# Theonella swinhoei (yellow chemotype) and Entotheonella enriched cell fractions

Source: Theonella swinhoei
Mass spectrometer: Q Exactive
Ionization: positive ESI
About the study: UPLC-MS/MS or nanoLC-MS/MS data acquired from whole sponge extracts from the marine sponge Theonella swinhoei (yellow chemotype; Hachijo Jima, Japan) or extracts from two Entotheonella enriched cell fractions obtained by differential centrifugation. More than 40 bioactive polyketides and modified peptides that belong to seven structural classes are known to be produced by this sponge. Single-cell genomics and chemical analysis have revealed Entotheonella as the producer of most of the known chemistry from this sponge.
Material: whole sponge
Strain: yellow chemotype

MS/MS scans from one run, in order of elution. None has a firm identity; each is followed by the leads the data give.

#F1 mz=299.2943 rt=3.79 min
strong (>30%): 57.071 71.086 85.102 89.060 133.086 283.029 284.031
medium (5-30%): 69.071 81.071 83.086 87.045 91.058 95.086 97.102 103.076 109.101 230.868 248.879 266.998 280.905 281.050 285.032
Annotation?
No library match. No confident formula. Fragments with one fitting formula: 103.076 C5H11O2+, 97.102 C7H13+, 95.086 C7H11+, 89.060 C4H9O2+, 87.045 C4H7O2+, 85.102 C6H13+, 83.086 C6H11+, 81.071 C6H9+, 71.086 C5H11+, 69.071 C5H9+.

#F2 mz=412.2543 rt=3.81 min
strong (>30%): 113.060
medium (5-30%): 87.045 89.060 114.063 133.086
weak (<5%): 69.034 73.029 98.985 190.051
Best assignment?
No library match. No confident formula. Fragments with one fitting formula: 113.060 C6H9O2+, 89.060 C4H9O2+, 87.045 C4H7O2+.

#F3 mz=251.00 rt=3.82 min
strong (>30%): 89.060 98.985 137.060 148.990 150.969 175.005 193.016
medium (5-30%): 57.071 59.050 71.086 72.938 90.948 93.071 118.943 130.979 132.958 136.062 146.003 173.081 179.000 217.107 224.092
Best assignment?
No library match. No confident formula.

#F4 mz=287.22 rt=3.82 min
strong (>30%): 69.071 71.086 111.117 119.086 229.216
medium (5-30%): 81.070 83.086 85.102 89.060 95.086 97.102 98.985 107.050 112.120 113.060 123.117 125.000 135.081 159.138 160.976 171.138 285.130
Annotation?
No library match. No confident formula. Fragments with one fitting formula: 123.117 C9H15+, 113.060 C6H9O2+, 111.117 C8H15+, 85.102 C6H13+, 83.086 C6H11+, 81.070 C6H9+, 71.086 C5H11+, 69.071 C5H9+.

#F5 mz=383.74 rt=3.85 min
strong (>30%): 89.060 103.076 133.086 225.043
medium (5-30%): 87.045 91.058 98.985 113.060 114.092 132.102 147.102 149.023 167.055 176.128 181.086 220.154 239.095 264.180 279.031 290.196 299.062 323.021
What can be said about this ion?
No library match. No confident formula. Fragments with one fitting formula: 132.102 C6H14NO2+, 114.092 C6H12NO+, 113.060 C6H9O2+, 103.076 C5H11O2+, 89.060 C4H9O2+, 87.045 C4H7O2+.

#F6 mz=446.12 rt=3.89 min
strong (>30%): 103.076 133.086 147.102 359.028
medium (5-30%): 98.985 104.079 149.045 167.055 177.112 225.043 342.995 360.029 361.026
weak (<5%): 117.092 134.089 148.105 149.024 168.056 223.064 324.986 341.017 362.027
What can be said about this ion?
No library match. No confident formula. Fragments with one fitting formula: 103.076 C5H11O2+.

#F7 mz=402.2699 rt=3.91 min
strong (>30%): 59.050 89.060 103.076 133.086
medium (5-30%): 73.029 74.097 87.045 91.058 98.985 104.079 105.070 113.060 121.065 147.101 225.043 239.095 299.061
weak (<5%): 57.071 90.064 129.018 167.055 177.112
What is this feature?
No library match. No confident formula. Fragments with one fitting formula: 121.065 C8H9O+, 113.060 C6H9O2+, 105.070 C8H9+, 103.076 C5H11O2+, 89.060 C4H9O2+, 87.045 C4H7O2+, 74.097 C4H12N+, 73.029 C3H5O2+, 59.050 C3H7O+.

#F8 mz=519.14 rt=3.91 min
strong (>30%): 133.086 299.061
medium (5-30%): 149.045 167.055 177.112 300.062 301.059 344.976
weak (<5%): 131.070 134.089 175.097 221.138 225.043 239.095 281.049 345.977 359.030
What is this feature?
Likely siloxane background ion. (p = 0.95)

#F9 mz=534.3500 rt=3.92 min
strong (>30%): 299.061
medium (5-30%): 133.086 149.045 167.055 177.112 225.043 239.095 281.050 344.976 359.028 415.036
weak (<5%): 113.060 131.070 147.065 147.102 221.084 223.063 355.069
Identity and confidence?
Likely siloxane background ion. (p = 0.95)

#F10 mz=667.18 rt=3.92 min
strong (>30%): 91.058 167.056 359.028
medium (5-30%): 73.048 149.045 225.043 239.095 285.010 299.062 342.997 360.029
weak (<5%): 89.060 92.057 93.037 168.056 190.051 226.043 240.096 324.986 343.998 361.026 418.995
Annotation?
Likely siloxane background ion. (p = 0.95)

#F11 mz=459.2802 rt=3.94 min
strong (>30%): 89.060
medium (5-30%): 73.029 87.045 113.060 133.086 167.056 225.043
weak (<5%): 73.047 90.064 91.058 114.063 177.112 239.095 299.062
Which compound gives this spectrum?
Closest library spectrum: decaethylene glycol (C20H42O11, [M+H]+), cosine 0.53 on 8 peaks; too weak to name it. No confident formula. Fragments with one fitting formula: 113.060 C6H9O2+, 89.060 C4H9O2+, 87.045 C4H7O2+, 73.029 C3H5O2+.

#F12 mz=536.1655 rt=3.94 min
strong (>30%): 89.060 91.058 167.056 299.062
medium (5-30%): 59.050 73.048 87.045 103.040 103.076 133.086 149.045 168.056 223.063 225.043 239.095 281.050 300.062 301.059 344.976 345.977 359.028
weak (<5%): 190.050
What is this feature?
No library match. No confident formula. Fragments with one fitting formula: 103.076 C5H11O2+, 103.040 C4H7O3+, 89.060 C4H9O2+, 87.045 C4H7O2+, 59.050 C3H7O+.

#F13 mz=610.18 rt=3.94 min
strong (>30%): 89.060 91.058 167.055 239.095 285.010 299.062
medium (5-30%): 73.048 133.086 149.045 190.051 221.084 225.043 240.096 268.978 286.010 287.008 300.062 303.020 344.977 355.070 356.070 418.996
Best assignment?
Likely siloxane background ion. (p = 0.95)

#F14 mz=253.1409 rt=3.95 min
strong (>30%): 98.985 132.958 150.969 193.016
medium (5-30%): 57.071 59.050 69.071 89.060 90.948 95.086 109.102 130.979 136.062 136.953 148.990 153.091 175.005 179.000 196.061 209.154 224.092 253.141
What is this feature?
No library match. No confident formula. Fragments with one fitting formula: 109.102 C8H13+, 95.086 C7H11+, 89.060 C4H9O2+, 69.071 C5H9+, 59.050 C3H7O+.

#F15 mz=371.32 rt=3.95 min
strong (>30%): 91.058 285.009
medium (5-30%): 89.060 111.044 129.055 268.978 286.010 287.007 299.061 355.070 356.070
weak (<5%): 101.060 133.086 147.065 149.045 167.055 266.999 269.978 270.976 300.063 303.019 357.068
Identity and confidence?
Likely siloxane background ion. (p = 0.95)
